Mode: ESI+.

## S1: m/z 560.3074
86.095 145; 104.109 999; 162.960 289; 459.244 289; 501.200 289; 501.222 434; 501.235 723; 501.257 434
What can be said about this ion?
Losses from the precursor: C3H9N to 501.235. Small ions: 86.095 C5H12N+. RT 156 s.

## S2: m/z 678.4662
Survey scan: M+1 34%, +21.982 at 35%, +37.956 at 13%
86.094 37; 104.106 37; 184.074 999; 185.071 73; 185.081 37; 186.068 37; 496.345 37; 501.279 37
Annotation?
C35H69NO9P+; most likely C35H68NO9P as [M+H]+. No structure assigned. Class: Glycerophospholipids. RT 156 s.

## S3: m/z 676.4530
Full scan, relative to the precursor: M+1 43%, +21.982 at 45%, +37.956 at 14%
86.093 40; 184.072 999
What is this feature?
Tentative composition C35H67NO9P+. RT 157 s.
Assigned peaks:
  m/z 184.072 C5H15NO4P+

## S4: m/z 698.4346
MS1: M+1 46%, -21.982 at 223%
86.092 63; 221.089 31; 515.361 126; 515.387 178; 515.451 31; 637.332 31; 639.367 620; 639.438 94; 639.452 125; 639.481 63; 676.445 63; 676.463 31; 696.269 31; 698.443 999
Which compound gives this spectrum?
C35H66NNaO9P+; most likely C35H66NO9P as [M+Na]+. No structure assigned. A better scan would help confirm this. RT 157 s.
Assigned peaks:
  m/z 515.451 C34H59O3+
  m/z 639.367 C32H57NaO9P+ (loss of C3H9N)
  m/z 698.443 C35H66NNaO9P+ precursor

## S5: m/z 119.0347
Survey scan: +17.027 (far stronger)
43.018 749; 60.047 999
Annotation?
Tentative composition C5H3N4+. Another ion of the same compound would help confirm this. Much of the strong signal is not assigned to this ion. RT 158 s.

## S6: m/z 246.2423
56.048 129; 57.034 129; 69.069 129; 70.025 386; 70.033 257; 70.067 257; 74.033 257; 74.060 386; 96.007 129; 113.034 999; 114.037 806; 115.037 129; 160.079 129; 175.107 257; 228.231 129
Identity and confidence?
Tentative composition C14H32NO2+. This spectrum alone may not be enough to confirm it. Much of the strong signal is not assigned to this ion. The spectrum may be mixed. RT 158 s.

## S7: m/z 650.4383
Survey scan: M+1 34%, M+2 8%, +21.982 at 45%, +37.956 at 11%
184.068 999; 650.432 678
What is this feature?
Composition C33H65NO9P+; not identified further. A better scan would help confirm this. Much of the strong signal is not assigned to this ion. RT 159 s.

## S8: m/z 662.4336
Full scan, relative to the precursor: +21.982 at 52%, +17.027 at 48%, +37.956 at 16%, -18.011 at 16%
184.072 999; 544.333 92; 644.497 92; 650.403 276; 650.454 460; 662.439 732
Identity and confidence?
Likely the lipid PS O-28:2 (C34H64NO9P, [M+H]+). A better scan would help confirm this. RT 159 s.
Assigned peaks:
  m/z 184.072 C5H15NO4P+
  m/z 662.439 C34H65NO9P+ precursor

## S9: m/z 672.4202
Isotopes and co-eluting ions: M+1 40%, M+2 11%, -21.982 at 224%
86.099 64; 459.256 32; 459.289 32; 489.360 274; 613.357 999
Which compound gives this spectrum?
Composition C33H64NNaO9P+; not identified further. Another ion of the same compound would help confirm this. RT 159 s.

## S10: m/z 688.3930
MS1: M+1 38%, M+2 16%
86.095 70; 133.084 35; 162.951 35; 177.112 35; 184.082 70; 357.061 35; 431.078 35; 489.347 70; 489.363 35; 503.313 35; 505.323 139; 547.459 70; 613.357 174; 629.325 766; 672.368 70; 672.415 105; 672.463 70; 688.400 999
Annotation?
Tentative composition C33H64KNO9P+. Class: Glycerophospholipids. Another ion of the same compound would help confirm this. RT 159 s.
Assigned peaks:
  m/z 184.082 C5H14NO6+
  m/z 505.323 C28H51KO3P+
  m/z 629.325 C30H55KO9P+ (loss of C3H9N)
  m/z 672.368 C32H60KNO9P+ (loss of CH4)
  m/z 688.400 C33H64KNO9P+ precursor

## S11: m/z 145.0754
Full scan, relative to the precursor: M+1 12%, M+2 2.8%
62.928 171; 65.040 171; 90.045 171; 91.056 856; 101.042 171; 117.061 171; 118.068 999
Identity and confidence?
Composition C9H9N2+; not identified further. A better scan would help confirm this. Much of the strong signal is not assigned to this ion. RT 159 s.

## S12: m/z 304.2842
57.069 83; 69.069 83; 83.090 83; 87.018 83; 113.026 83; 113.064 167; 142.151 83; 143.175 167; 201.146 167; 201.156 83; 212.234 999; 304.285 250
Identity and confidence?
Small ions: 69.069 C5H9+, 57.069 C4H9+. RT 159 s.

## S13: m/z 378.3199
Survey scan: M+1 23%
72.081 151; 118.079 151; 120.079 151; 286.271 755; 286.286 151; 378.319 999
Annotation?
Ranked ion formulas (unconfirmed): C20H44NO5+, score 0.77. Under C20H44NO5+: peaks explained: 286.271 C17H36NO2+, 72.081 C4H10N+. RT 159 s.

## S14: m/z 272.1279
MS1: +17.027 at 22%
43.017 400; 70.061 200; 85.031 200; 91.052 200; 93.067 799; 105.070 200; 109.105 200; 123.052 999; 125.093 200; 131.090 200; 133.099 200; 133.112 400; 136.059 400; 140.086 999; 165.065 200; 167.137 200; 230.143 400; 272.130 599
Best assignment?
Tentative composition C16H18NO3+. This spectrum alone may not be enough to confirm it. Much of the strong signal is not assigned to this ion. RT 160 s.

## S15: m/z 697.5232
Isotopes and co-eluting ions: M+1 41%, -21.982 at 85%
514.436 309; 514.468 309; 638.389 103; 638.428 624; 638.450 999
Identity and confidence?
C37H75N2NaO6P+; most likely C37H75N2O6P as [M+Na]+. No structure assigned. RT 160 s.
Assigned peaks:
  m/z 638.450 C34H66NNaO6P+ (loss of C3H9N)

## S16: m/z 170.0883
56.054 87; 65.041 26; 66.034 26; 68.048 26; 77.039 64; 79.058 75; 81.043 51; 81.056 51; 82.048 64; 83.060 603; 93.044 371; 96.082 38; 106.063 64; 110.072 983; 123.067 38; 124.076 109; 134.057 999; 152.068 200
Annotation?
Unassigned. RT 161 s.

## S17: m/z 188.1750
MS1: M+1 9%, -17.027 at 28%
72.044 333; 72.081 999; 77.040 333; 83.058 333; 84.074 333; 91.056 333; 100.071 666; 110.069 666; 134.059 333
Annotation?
C9H22N3O+; most likely C9H21N3O as [M+H]+. No structure assigned. Much of the strong signal is not assigned to this ion. RT 161 s.

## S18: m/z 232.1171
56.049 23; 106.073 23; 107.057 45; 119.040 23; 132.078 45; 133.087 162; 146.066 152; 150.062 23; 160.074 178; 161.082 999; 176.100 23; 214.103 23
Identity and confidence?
Tentatively bis-tris, OCCN(CCO)C(CO)(CO)CO (C8H19NO5, [M+Na]+). Class: Organonitrogen compounds. Another ion of the same compound would help confirm this. The spectrum may be mixed. RT 161 s.
Assigned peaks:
  m/z 133.087 C6H13O3+ (loss of C2H6NNaO2)
  m/z 161.082 C7H13O4+ (loss of CH6NNaO)

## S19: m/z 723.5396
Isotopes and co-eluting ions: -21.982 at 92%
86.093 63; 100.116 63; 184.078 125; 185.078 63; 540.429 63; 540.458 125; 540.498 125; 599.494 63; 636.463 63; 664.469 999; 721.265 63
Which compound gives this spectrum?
Tentative composition C39H77N2NaO6P+. RT 161 s.
Assigned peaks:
  m/z 664.469 C36H68NNaO6P+ (loss of C3H9N)

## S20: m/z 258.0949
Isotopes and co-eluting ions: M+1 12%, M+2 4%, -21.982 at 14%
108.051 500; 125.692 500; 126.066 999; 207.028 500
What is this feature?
Composition C9H17NNaO6+; not identified further. Another ion of the same compound would help confirm this. Much of the strong signal is not assigned to this ion. RT 161 s.

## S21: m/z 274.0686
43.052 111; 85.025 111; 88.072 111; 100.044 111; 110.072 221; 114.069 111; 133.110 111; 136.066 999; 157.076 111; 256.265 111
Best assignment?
[M+K]+ of C9H17NO6; a weak lead is Methyl 2-acetamido-2-deoxy-glucopyranoside, COC1OC(CO)C(O)C(O)C1NC(C)=O or something close to it. Another ion of the same compound would help confirm this. The spectrum may be mixed. RT 162 s.

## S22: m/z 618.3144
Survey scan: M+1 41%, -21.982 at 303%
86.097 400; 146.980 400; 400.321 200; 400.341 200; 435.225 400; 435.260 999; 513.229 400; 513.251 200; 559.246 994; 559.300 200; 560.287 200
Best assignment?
Tentative composition C28H54KNO9P+. Another ion of the same compound would help confirm this. RT 162 s.
Assigned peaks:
  m/z 86.097 C5H12N+
  m/z 400.321 C26H42NO2+
  m/z 400.341 C23H46NO4+
  m/z 559.246 C25H45KO9P+ (loss of C3H9N)

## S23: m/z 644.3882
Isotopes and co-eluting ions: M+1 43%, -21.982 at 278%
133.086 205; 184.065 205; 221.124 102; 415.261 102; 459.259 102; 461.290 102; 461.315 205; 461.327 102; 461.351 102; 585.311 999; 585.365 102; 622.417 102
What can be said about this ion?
Likely the lipid PC 23:1;O (C31H60NO9P, [M+Na]+). Another ion of the same compound would help confirm this. RT 162 s.
Assigned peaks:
  m/z 585.311 C28H51NaO9P+ (loss of C3H9N)

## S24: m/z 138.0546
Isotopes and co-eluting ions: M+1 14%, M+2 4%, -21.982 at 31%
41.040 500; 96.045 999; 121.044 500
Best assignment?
Composition C7H8NO2+; not identified further. A better scan would help confirm this. RT 163 s.
Assigned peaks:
  m/z 41.040 C3H5+ (loss of C4H3NO2)
  m/z 96.045 C5H6NO+ (loss of C2H2O)

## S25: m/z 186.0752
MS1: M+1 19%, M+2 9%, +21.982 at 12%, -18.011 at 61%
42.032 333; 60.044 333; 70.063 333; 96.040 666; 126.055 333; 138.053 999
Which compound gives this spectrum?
Tentative composition C8H12NO4+. Much of the strong signal is not assigned to this ion. RT 163 s.

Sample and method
Organism or sample type: Homo sapiens
Acquired on: ABI Sciex 6600 TripleTOF
Genotype: circLARP2 knockout
Material: Cultured cells
Strain: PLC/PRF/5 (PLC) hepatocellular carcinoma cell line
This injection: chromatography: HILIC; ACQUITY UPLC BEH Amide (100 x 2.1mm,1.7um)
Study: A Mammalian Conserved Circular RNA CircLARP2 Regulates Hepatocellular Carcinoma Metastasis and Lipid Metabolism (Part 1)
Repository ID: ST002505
